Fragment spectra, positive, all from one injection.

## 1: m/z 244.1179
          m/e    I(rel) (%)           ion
     244.1162            14   precursor
     198.1129            25 C10H16NO3+ loss of CH2O2
     197.1295             9
     184.1327             8
     169.0861             8 C9H13O3+ loss of C2H5NO2
     144.0809            25    C10H10N+
     142.1226             5    C8H16NO+
     142.0499            11    C6H8NO3+
     133.0319           100
     129.1023            10
     127.0507             7
     109.0140             5     C2H5O5+
     107.0482             5      C7H7O+
      86.0966            45     C5H12N+
      85.0399             5
      84.0808            31     C5H10N+
      84.0447            12     C4H6NO+
      72.0810            10     C4H10N+
      70.0654            28      C4H8N+
      61.0111             5
Result: Best ion formula, uncertain: C11H18NO5+. Retention 1.0 min.

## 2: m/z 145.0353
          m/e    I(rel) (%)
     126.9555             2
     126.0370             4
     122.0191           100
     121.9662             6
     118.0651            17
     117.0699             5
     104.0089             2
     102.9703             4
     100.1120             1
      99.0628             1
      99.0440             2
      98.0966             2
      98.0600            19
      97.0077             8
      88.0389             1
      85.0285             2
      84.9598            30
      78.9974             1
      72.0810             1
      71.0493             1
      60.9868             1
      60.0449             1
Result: No formula scored well. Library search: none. Retention 1.0 min.

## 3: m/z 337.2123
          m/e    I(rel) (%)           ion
     337.2130            77   precursor
     313.0789             7
     310.0338             7
     292.1917             7 C17H26NO3+ loss of CH3NO
     263.9607             7
     208.1339            65  C12H18NO2+
     202.2308             7
     190.1234             9   C12H16NO+
     188.0719             9
     130.0872            42   C6H12NO2+
     129.1026            11   C6H13N2O+
     116.0709            10   C5H10NO2+
      86.0965            11     C5H12N+
      85.9960             6
      84.0809           100     C5H10N+
      72.0814            15     C4H10N+
      70.0658            13      C4H8N+
      54.0310             6
Result: Best ion formula, uncertain: C18H29N2O4+. The call may need more than this one scan. Retention 1.0 min.

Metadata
Sample origin: Mus musculus
Instrument: Q Exactive
Strain: C57BL/6N
Treatment: BBS (control)
Sleep: ad libitum
Material: stool
Method: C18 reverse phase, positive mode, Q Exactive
Extract: methanol-water (1:1)
Latitude and longitude as deposited: 42.06 N, 87.67 W
Time: necropsy
Study: ONR Primary - Stool
MassIVE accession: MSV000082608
